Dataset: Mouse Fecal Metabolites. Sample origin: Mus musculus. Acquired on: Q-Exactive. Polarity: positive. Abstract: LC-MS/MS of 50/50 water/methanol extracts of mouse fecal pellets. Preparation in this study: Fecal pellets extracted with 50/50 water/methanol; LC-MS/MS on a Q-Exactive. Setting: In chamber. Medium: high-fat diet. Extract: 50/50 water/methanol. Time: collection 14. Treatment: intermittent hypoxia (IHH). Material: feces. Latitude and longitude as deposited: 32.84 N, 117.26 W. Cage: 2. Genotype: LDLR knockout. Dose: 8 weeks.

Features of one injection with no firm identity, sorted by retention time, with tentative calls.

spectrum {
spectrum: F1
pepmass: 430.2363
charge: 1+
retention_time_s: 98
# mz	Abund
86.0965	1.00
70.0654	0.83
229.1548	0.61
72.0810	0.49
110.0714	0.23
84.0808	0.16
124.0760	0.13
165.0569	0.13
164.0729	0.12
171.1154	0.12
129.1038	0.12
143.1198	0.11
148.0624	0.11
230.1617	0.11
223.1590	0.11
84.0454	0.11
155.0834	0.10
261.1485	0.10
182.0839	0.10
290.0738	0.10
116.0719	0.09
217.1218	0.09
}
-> By mass alone: 86.0965 C5H12N+, 84.0808 C5H10N+, 84.0454 C4H6NO+, 72.0810 C4H10N+, 70.0654 C4H8N+. Commonly read as 86.0965 (leucine or isoleucine immonium), 84.0808 (lysine or pipecolate immonium), 70.0654 (proline immonium), though other structures fit.

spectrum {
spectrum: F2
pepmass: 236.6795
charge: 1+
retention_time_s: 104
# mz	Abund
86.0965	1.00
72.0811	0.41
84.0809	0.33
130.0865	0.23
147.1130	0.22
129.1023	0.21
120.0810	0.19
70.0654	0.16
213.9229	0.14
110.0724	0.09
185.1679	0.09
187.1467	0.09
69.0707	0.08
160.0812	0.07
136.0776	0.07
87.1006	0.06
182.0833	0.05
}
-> Unknown.

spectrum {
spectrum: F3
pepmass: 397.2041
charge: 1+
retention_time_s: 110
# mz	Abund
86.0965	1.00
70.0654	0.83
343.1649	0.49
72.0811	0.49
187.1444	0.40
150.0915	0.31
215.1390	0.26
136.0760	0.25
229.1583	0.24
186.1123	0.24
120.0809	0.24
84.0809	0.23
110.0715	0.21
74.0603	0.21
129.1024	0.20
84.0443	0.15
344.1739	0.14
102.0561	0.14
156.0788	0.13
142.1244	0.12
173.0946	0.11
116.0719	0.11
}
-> By mass alone: 120.0809 C8H10N+, 102.0561 C4H8NO2+, 86.0965 C5H12N+, 84.0809 C5H10N+, 84.0443 C4H6NO+, 74.0603 C3H8NO+, 72.0811 C4H10N+, 70.0654 C4H8N+. Commonly read as 120.0809 (phenylalanine immonium), 86.0965 (leucine or isoleucine immonium), 84.0809 (lysine or pipecolate immonium), though other structures fit.

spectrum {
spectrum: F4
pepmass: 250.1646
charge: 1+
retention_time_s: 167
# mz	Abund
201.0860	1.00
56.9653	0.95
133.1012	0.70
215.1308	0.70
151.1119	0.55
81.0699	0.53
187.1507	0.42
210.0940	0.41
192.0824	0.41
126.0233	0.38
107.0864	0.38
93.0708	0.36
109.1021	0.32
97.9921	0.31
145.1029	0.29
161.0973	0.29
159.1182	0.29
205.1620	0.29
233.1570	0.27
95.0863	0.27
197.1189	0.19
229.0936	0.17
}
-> Ion formula C11H24NO5+; adduct and structure open. Another ion of the same compound would help confirm this.

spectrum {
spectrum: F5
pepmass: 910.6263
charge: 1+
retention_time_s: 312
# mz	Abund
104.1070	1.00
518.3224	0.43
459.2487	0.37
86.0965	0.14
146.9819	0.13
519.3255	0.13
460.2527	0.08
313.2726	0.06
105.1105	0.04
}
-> By mass alone: 104.1070 C5H14NO+, 86.0965 C5H12N+. Commonly read as 104.1070 (choline), though other structures fit.

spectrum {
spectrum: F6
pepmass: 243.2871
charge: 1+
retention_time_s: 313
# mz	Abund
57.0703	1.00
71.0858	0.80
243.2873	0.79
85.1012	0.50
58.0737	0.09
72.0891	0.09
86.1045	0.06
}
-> Ion formula C16H36N+; adduct and structure open. Class: Organonitrogen compounds. The selected precursor is its M+1 isotope peak.

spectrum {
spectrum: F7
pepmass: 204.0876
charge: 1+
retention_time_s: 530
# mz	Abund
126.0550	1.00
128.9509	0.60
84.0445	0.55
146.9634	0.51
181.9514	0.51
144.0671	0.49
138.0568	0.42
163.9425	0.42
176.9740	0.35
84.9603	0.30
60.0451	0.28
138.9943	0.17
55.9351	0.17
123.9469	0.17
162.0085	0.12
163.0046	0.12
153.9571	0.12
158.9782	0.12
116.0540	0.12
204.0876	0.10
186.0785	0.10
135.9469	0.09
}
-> [M+H-H2O]+ of C8H15NO6; a weak lead is N-acetylglucosamine, CC(=O)NC1C(O)OC(CO)C(O)C1O or something close to it. Some main peaks are unassigned, so the spectrum may be mixed.
